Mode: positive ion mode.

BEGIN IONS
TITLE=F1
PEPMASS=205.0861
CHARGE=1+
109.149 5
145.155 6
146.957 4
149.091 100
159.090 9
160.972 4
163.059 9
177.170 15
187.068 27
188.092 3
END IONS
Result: Ion formula probably C12H13O3+. A better scan would help confirm this. Some main peaks are unassigned, so the spectrum may be mixed. Retention 433 s.

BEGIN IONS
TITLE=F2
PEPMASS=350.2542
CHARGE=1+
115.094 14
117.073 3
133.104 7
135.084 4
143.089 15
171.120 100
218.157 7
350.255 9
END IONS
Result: Candidate ion formulas, none certain: C21H36NOS+ (82% of fragment height). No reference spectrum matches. Retention 439 s.

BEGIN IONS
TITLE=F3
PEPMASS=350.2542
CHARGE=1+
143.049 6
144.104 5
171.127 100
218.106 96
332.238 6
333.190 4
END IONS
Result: No confident formula. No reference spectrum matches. Retention 440 s.

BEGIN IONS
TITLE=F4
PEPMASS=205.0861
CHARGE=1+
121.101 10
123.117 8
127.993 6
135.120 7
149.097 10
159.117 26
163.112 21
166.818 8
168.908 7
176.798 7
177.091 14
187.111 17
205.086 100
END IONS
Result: Composition C12H13O3+; not identified further. A better scan would help confirm this. Retention 442 s.

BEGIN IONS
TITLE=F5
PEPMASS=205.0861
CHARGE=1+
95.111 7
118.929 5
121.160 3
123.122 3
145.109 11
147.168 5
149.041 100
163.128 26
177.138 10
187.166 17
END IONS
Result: Composition C12H13O3+; not identified further. A better scan would help confirm this. Some main peaks are unassigned, so the spectrum may be mixed. Retention 443 s.

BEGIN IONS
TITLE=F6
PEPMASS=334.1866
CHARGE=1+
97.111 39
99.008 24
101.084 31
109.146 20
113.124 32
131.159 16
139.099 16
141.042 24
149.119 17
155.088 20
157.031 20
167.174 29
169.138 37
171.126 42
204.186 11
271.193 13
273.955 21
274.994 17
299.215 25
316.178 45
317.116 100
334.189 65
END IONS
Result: Precursor loses H2O to 316.178. Low-mass fragments fit 99.008 C4H3O3+. No confident formula. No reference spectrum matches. Retention 446 s.

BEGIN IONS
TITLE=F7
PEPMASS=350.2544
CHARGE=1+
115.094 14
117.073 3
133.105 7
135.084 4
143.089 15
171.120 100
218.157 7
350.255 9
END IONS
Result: Candidate ion formulas, none certain: C21H36NOS+ (82% of fragment height). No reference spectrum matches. Retention 449 s.

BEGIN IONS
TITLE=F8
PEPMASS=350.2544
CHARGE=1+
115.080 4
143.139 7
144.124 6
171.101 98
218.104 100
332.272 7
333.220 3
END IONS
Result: Candidate ion formulas, none certain: C17H36NO6+ (32% of fragment height). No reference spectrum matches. Retention 450 s.

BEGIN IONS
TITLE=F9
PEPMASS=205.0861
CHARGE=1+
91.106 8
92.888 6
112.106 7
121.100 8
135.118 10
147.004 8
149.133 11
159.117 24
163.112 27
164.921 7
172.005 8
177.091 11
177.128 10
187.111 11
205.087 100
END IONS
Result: Ion formula probably C12H13O3+. A better scan would help confirm this. Retention 452 s.

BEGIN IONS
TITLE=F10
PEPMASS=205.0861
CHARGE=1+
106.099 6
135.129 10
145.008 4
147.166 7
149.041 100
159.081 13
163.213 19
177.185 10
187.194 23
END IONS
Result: Composition C12H13O3+; not identified further. A better scan would help confirm this. Some main peaks are unassigned, so the spectrum may be mixed. Retention 453 s.

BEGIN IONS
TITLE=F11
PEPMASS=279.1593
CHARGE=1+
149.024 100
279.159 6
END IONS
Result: Likely formula C16H22O4 ([M+H]+, ion C16H23O4+). Likely class: Benzene and substituted derivatives. Retention 458 s.
Structure candidates for C16H22O4 [M+H]+, most likely first: 0.23 Diisobutyl phthalate, CC(C)COC(=O)c1ccccc1C(=O)OCC(C)C; 0.06 Dibutyl phthalate, CCCCOC(=O)c1ccccc1C(=O)OCCCC; 0.05 Octyl hydrogen phthalate, CCCCCCCCOC(=O)c1ccccc1C(=O)O; 0.66 none of these
Fragment ions: 149.024 = C8H5O3+; 279.159 = C16H23O4+ precursor

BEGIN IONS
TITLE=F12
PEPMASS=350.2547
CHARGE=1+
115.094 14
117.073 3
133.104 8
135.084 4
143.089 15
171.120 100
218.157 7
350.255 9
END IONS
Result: Candidate ion formulas, none certain: C21H36NOS+ (82% of fragment height). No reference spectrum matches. Retention 460 s.

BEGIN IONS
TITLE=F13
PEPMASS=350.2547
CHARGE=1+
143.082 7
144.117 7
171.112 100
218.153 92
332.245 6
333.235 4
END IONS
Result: No confident formula. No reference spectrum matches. Retention 461 s.

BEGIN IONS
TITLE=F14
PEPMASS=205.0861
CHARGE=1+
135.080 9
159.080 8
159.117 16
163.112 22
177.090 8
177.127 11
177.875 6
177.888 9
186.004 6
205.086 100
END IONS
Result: Ion formula probably C12H13O3+. A better scan would help confirm this. Retention 463 s.

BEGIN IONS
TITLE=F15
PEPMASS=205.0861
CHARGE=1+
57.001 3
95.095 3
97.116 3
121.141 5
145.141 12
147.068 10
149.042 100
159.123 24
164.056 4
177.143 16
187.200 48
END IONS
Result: Ion formula probably C12H13O3+. A better scan would help confirm this. Some main peaks are unassigned, so the spectrum may be mixed. Retention 464 s.

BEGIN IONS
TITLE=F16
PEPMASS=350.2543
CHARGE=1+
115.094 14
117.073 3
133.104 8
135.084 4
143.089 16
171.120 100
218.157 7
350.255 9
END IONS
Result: Candidate ion formulas, none certain: C21H36NOS+ (82% of fragment height). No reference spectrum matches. Retention 470 s.

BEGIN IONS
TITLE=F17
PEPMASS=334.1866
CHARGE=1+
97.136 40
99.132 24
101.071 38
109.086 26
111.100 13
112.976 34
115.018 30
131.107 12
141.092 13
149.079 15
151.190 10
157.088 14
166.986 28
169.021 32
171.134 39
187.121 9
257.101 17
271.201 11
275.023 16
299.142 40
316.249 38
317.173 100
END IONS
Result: Precursor loses C8H13NO5 to 131.107. Low-mass fragments fit 101.071 C4H9N2O+. No confident formula. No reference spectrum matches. Retention 472 s.

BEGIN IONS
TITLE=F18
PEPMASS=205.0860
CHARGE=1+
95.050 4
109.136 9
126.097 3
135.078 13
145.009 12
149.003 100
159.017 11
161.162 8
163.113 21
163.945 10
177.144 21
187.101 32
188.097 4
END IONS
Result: Ion formula probably C12H13O3+. A better scan would help confirm this. Some main peaks are unassigned, so the spectrum may be mixed. Retention 474 s.

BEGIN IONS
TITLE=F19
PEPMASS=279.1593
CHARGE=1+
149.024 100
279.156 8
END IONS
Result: Likely formula C16H22O4 ([M+H]+, ion C16H23O4+). Likely class: Benzene and substituted derivatives. Retention 479 s.
Structure candidates for C16H22O4 [M+H]+, most likely first: 0.21 Diisobutyl phthalate, CC(C)COC(=O)c1ccccc1C(=O)OCC(C)C; 0.07 Dibutyl phthalate, CCCCOC(=O)c1ccccc1C(=O)OCCCC; 0.05 Octyl hydrogen phthalate, CCCCCCCCOC(=O)c1ccccc1C(=O)O; 0.67 none of these
Fragment ions: 149.024 = C8H5O3+; 279.156 = C16H23O4+ precursor

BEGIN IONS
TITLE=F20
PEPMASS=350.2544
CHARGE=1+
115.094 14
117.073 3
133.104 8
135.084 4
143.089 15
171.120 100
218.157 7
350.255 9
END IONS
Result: Candidate ion formulas, none certain: C21H36NOS+ (82% of fragment height). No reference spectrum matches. Retention 481 s.

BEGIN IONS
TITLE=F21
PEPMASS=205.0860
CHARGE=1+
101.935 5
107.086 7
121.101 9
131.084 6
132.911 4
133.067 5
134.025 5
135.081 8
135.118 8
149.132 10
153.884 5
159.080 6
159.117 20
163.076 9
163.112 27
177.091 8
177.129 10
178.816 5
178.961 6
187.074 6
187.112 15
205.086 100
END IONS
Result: Ion formula probably C12H13O3+. A better scan would help confirm this. Retention 484 s.

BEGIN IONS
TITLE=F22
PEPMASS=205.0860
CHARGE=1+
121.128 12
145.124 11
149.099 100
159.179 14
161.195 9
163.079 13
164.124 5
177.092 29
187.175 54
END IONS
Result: Ion formula probably C12H13O3+. Some main peaks are unassigned, so the spectrum may be mixed. Retention 486 s.

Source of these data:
Mass spectrometer: LTQ Velos ETD
Run type: blank
Method: lipidomics LC-MS/MS positive mode
Dataset: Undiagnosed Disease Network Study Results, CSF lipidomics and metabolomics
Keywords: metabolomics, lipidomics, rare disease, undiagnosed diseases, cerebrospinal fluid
